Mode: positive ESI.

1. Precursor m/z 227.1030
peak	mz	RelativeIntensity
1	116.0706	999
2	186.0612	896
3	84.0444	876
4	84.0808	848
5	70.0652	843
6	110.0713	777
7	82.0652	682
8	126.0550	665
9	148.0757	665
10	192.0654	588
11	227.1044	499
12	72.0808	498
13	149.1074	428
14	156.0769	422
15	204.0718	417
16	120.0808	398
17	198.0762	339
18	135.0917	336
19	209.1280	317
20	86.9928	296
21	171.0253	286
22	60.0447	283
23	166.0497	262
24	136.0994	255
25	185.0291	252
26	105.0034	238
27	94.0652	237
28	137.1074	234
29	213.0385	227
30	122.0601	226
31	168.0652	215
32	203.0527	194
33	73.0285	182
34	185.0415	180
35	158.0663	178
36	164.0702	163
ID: Precursor loses H2O + NH3 to 192.0654. Low-mass fragments fit 168.0652 C8H10NO3+, 156.0769 C6H10N3O2+, 149.1074 C9H13N2+, 137.1074 C8H13N2+, 135.0917 C8H11N2+, 126.0550 C6H8NO2+, 122.0601 C7H8NO+, 120.0808 C8H10N+, 116.0706 C5H10NO2+, 110.0713 C5H8N3+, 94.0652 C6H8N+, 84.0808 C5H10N+, 84.0444 C4H6NO+, 82.0652 C5H8N+, 73.0285 C3H5O2+, 72.0808 C4H10N+, 70.0652 C4H8N+, 60.0447 C2H6NO+. Formula: undetermined. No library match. RT = 0.3 min

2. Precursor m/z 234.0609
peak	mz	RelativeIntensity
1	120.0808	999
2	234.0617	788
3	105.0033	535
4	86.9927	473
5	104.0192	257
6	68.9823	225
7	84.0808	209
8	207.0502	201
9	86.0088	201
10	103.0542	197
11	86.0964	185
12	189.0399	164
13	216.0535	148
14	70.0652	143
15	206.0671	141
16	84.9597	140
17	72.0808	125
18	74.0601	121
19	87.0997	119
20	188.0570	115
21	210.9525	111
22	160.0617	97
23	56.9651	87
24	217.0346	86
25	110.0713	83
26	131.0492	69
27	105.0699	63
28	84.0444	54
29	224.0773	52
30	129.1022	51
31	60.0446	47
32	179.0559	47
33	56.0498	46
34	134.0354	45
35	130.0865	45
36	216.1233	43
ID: Precursor loses HCN to 207.0502, CO to 206.0671, CH3NO to 189.0399. Low-mass fragments fit 160.0617 C7H6N5+, 110.0713 C5H8N3+, 84.0444 C4H6NO+, 74.0601 C3H8NO+, 72.0808 C4H10N+, 70.0652 C4H8N+. Formula: undetermined. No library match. RT = 0.5 min

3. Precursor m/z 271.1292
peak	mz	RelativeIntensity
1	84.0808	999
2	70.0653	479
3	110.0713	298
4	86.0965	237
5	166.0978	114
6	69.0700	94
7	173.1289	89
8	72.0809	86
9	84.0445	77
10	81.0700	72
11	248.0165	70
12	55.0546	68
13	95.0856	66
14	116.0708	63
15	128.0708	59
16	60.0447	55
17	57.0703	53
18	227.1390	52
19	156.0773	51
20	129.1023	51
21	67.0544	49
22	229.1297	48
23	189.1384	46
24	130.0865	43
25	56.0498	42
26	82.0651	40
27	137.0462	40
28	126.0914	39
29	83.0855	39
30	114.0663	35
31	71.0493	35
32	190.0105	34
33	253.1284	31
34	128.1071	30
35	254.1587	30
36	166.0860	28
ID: Tentative composition C12H19N2O5+. This ion alone may not settle the call. RT = 0.5 min.
Fragment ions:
- 227.1390: C11H19N2O3+ loss of CO2
- 173.1289: C8H17N2O2+ loss of C4H2O3
- 130.0865: C6H12NO2+
- 129.1023: C6H13N2O+
- 128.0708: C6H10NO2+
- 116.0708: C5H10NO2+
- 95.0856: C7H11+
- 86.0965: C5H12N+
- 84.0808: C5H10N+
- 84.0445: C4H6NO+
- 81.0700: C6H9+
- 72.0809: C4H10N+
- 70.0653: C4H8N+
- 69.0700: C5H9+
- 67.0544: C5H7+
- 60.0447: C2H6NO+
- 57.0703: C4H9+
- 56.0498: C3H6N+
- 55.0546: C4H7+

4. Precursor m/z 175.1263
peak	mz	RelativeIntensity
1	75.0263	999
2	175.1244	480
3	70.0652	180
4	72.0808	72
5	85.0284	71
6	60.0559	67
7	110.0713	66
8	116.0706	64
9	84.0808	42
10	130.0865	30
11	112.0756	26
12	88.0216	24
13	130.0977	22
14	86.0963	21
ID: Tentative composition C8H19N2S+. RT = 2.2 min.
Fragment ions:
- 175.1244: C8H19N2S+ precursor
- 84.0808: C5H10N+ loss of C3H9NS
- 75.0263: C3H7S+
- 72.0808: C4H10N+
- 70.0652: C4H8N+

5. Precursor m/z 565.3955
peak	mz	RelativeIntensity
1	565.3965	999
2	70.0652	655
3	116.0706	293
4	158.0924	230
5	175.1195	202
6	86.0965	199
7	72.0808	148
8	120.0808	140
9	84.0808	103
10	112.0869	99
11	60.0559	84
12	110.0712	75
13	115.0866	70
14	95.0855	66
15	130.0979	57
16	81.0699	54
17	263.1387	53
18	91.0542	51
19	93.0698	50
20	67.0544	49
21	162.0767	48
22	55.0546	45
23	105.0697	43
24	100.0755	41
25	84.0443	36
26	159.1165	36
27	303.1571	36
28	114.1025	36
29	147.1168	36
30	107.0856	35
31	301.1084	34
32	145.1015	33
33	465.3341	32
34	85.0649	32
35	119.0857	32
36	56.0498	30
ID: Likely Arg-CA, CC(CCC(=O)NC(CCCNC(=N)N)C(=O)O)C1CCC2C3C(O)CC4CC(O)CCC4(C)C3CC(O)C12C or a close isomer (C30H52N4O6, [M+H]+). Likely class: Steroids and steroid derivatives. RT = 2.6 min.
Ranked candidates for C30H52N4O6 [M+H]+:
- Arg-CA, CC(CCC(=O)NC(CCCNC(=N)N)C(=O)O)C1CCC2C3C(O)CC4CC(O)CCC4(C)C3CC(O)C12C (11%)
- not listed (89%)
Fragment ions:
- 565.3965: C30H53N4O6+ precursor
- 263.1387: C14H19N2O3+
- 175.1195: C6H15N4O2+
- 162.0767: C6H12NO4+
- 159.1165: C12H15+
- 158.0924: C6H12N3O2+
- 147.1168: C11H15+
- 145.1015: C11H13+
- 130.0979: C5H12N3O+
- 120.0808: C8H10N+
- 119.0857: C9H11+
- 116.0706: C5H10NO2+
- 115.0866: C5H11N2O+
- 114.1025: C5H12N3+
- 112.0869: C5H10N3+
- 110.0712: C5H8N3+
- 107.0856: C8H11+
- 105.0697: C8H9+
- 100.0755: C5H10NO+
- 95.0855: C7H11+
- 93.0698: C7H9+
- 91.0542: C7H7+
- 86.0965: C5H12N+
- 85.0649: C5H9O+
- 84.0808: C5H10N+
- 84.0443: C4H6NO+
- 81.0699: C6H9+
- 72.0808: C4H10N+
- 70.0652: C4H8N+
- 67.0544: C5H7+
- 56.0498: C3H6N+
- 55.0546: C4H7+

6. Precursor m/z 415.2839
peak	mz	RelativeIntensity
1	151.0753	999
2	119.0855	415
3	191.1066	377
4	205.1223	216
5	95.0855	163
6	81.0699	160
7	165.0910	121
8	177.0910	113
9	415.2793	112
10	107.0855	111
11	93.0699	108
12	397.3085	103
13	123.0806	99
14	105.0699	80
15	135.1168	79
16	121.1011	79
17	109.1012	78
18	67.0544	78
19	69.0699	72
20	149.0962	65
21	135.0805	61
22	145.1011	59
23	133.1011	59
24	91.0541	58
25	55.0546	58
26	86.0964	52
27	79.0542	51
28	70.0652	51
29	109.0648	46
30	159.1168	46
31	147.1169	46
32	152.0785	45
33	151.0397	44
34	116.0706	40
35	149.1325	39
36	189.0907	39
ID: C26H39O4+; most likely C26H38O4 as [M+H]+. No structure assigned. Likely class: Prenol lipids. RT = 3.3 min.
Ranked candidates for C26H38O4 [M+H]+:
- COC(=O)CCC(C)=CCCC(C)=CCCC1(C)CCc2cc(O)c(C)c(C)c2O1 (in silico) (15%)
- 11'-Carboxy-alpha-tocotrienol, CC(=CCCC1(C)CCc2c(C)c(O)c(C)c(C)c2O1)CCC=C(C)CCC(=O)O (5%)
- COC(=O)CCC(C)=CCCC(C)=CCCC1(C)CCc2cc(OC)cc(C)c2O1 (in silico) (3%)
- not listed (77%)
Fragment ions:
- 205.1223: C13H17O2+
- 191.1066: C12H15O2+
- 177.0910: C11H13O2+
- 165.0910: C10H13O2+
- 159.1168: C12H15+
- 151.0753: C9H11O2+
- 151.0397: C8H7O3+
- 149.0962: C10H13O+
- 147.1169: C11H15+
- 145.1011: C11H13+
- 135.1168: C10H15+
- 135.0805: C9H11O+
- 133.1011: C10H13+
- 123.0806: C8H11O+
- 121.1011: C9H13+
- 119.0855: C9H11+
- 109.1012: C8H13+
- 109.0648: C7H9O+
- 107.0855: C8H11+
- 105.0699: C8H9+
- 95.0855: C7H11+
- 93.0699: C7H9+
- 91.0541: C7H7+
- 81.0699: C6H9+
- 79.0542: C6H7+
- 69.0699: C5H9+
- 67.0544: C5H7+
- 55.0546: C4H7+

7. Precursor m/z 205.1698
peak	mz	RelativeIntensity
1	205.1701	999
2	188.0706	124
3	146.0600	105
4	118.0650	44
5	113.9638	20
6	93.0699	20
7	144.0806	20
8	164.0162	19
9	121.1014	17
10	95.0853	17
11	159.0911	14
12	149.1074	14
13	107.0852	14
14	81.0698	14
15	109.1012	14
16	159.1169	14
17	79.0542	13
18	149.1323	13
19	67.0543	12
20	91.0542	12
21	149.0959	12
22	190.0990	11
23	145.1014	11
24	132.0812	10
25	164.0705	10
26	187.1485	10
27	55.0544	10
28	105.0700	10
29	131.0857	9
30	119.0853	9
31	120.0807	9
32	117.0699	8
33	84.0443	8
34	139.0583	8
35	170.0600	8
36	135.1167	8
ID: Precursor loses C4H8 to 149.1074. Low-mass fragments fit 159.1169 C12H15+, 149.1323 C11H17+, 149.1074 C9H13N2+, 145.1014 C11H13+, 135.1167 C10H15+, 132.0812 C9H10N+, 131.0857 C10H11+, 121.1014 C9H13+, 120.0807 C8H10N+, 119.0853 C9H11+, 118.0650 C8H8N+, 117.0699 C9H9+, 109.1012 C8H13+, 107.0852 C8H11+, 105.0700 C8H9+, 95.0853 C7H11+, 93.0699 C7H9+, 91.0542 C7H7+, 81.0698 C6H9+, 79.0542 C6H7+, 67.0543 C5H7+, 55.0544 C4H7+. Formula: undetermined. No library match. RT = 3.5 min

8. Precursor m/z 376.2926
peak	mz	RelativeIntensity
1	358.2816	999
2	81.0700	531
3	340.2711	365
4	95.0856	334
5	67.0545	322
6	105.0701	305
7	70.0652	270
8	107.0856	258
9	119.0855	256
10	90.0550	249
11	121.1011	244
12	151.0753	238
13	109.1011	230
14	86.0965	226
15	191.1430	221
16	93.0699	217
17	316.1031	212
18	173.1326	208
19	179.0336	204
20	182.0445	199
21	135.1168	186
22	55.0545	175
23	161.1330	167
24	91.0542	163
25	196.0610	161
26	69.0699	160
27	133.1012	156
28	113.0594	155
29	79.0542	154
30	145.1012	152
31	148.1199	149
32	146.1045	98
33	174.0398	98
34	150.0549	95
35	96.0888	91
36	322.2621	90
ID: Precursor loses H2O to 358.2816, 2 H2O to 340.2711. Low-mass fragments fit 174.0398 C6H8NO5+, 173.1326 C13H17+, 161.1330 C12H17+, 145.1012 C11H13+, 135.1168 C10H15+, 133.1012 C10H13+, 121.1011 C9H13+, 119.0855 C9H11+, 113.0594 C6H9O2+, 109.1011 C8H13+, 107.0856 C8H11+, 105.0701 C8H9+, 95.0856 C7H11+, 93.0699 C7H9+, 91.0542 C7H7+, 90.0550 C3H8NO2+, 86.0965 C5H12N+, 81.0700 C6H9+, 79.0542 C6H7+, 70.0652 C4H8N+, 69.0699 C5H9+, 67.0545 C5H7+, 55.0545 C4H7+. Formula: undetermined. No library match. RT = 3.5 min

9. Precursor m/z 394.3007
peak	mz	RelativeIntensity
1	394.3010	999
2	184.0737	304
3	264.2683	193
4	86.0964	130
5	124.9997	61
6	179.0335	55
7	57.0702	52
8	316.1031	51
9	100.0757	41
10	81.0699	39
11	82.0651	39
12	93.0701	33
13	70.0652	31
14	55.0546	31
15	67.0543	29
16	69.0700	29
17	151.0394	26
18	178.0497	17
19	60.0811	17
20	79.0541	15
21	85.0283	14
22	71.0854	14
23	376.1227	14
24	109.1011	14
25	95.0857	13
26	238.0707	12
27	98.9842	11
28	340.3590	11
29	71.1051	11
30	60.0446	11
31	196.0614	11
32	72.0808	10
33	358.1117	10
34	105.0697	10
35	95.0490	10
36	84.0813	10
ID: Low-mass fragments fit 100.0757 C5H10NO+, 93.0701 C7H9+, 86.0964 C5H12N+, 82.0651 C5H8N+, 81.0699 C6H9+, 79.0541 C6H7+, 70.0652 C4H8N+, 69.0700 C5H9+, 67.0543 C5H7+, 60.0811 C3H10N+, 57.0702 C4H9+, 55.0546 C4H7+. Formula: undetermined. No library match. RT = 3.6 min

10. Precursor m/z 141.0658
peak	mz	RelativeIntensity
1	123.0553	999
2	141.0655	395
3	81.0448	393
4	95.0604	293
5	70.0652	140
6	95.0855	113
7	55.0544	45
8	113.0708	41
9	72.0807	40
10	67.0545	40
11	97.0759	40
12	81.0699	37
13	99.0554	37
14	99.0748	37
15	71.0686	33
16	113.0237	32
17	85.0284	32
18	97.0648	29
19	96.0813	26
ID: Tentatively imidazole propionate, O=C(O)CCc1c[nH]cn1 (C6H8N2O2, [M+H]+). Likely class: Azoles. RT = 3.6 min.
Ranked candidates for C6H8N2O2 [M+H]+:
- imidazole propionate, O=C(O)CCc1c[nH]cn1 (51%)
- 2-(1,2-dihydropyrazin-2-yl)acetic acid, O=C(O)CC1C=NC=CN1 (5%)
- not listed (44%)
Fragment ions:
- 141.0655: C6H9N2O2+ precursor
- 123.0553: C6H7N2O+ loss of H2O
- 113.0708: C5H9N2O+ loss of CO
- 97.0759: C5H9N2+ loss of CO2
- 95.0604: C5H7N2+ loss of CH2O2
- 81.0448: C4H5N2+ loss of C2H4O2
- 70.0652: C4H8N+ loss of C2HNO2
- 67.0545: C5H7+ loss of CH2N2O2
- 55.0544: C4H7+ loss of C2H2N2O2

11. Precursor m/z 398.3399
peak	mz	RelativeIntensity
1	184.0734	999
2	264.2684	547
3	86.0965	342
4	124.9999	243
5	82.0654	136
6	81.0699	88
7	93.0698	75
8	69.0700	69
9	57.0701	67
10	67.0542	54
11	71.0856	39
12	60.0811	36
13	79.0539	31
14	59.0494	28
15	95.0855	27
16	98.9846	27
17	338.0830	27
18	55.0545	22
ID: Low-mass fragments fit 93.0698 C7H9+, 86.0965 C5H12N+, 82.0654 C5H8N+, 81.0699 C6H9+, 69.0700 C5H9+, 67.0542 C5H7+, 57.0701 C4H9+. Formula: undetermined. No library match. RT = 4.4 min

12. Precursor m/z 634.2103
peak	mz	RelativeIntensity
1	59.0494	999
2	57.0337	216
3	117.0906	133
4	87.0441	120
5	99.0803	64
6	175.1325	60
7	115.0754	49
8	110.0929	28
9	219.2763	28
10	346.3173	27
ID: Tentative formulas, best first: C28H37NNaO14+, score 0.66. Top candidate: [M+Na]+ of C28H37NO14. If C28H37NNaO14+: fragments: 175.1325 C9H19O3+, 117.0906 C6H13O2+, 115.0754 C6H11O2+, 99.0803 C6H11O+, 87.0441 C4H7O2+, 59.0494 C3H7O+, 57.0337 C3H5O+. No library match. RT = 4.4 min

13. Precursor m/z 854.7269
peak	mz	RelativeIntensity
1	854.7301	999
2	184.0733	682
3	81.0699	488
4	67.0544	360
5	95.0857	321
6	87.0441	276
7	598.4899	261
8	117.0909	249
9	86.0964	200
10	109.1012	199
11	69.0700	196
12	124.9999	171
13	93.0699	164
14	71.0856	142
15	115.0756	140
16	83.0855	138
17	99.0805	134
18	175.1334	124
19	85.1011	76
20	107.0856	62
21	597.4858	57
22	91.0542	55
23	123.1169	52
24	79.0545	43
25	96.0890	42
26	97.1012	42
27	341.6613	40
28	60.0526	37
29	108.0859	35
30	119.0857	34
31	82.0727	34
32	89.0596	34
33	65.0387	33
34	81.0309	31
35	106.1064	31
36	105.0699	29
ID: Low-mass fragments fit 123.1169 C9H15+, 119.0857 C9H11+, 117.0909 C6H13O2+, 115.0756 C6H11O2+, 109.1012 C8H13+, 107.0856 C8H11+, 99.0805 C6H11O+, 97.1012 C7H13+, 95.0857 C7H11+, 93.0699 C7H9+, 91.0542 C7H7+, 87.0441 C4H7O2+, 86.0964 C5H12N+, 85.1011 C6H13+, 83.0855 C6H11+, 81.0699 C6H9+, 79.0545 C6H7+, 71.0856 C5H11+, 69.0700 C5H9+, 67.0544 C5H7+. Formula: undetermined. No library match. RT = 4.9 min

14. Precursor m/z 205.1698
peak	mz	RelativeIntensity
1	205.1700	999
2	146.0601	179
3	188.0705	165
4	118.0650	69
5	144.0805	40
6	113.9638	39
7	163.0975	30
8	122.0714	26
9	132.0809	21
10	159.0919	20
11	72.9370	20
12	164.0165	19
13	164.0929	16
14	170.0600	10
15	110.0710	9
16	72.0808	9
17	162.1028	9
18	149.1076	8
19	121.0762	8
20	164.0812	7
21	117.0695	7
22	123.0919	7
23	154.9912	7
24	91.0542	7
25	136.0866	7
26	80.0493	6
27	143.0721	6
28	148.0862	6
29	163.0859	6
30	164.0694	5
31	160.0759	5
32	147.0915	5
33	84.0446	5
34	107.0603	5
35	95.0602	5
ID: Low-mass fragments fit 132.0809 C9H10N+, 118.0650 C8H8N+. Formula: undetermined. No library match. RT = 5.6 min

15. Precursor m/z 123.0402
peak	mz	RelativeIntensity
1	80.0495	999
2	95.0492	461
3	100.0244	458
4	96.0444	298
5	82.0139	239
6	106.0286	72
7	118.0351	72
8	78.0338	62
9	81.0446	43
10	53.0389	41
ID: Formula: undetermined. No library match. RT = 5.8 min

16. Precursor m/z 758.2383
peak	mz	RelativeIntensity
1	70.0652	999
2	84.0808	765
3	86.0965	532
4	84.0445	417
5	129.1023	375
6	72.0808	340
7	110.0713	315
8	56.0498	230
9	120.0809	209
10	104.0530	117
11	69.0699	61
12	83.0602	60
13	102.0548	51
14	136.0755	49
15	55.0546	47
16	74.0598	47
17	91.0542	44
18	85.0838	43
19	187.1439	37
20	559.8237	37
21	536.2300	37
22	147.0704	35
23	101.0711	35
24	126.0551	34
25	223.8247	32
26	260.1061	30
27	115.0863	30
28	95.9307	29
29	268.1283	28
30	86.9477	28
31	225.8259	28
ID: Low-mass fragments fit 129.1023 C6H13N2O+, 120.0809 C8H10N+, 110.0713 C5H8N3+, 102.0548 C4H8NO2+, 86.0965 C5H12N+, 84.0808 C5H10N+, 84.0445 C4H6NO+, 83.0602 C4H7N2+, 72.0808 C4H10N+, 70.0652 C4H8N+, 69.0699 C5H9+, 56.0498 C3H6N+. Formula: undetermined. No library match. RT = 6.1 min

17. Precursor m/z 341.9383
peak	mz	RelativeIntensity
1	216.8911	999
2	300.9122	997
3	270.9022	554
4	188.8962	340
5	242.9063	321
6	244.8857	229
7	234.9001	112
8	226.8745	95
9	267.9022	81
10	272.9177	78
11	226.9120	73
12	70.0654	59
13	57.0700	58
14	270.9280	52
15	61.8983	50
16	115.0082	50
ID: Likely inorganic or metal-containing ion. RT = 6.9 min

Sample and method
Sample origin: Mus musculus
Acquired on: Q Exactive
Study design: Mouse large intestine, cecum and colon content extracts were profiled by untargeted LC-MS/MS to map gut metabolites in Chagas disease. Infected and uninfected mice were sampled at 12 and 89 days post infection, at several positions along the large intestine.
Treatment: Trypanosoma cruzi infection
Material: colon contents
Method: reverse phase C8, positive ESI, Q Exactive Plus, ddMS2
Time: 89 days post infection
Study: Mice GIMap Large-Intestine Positive
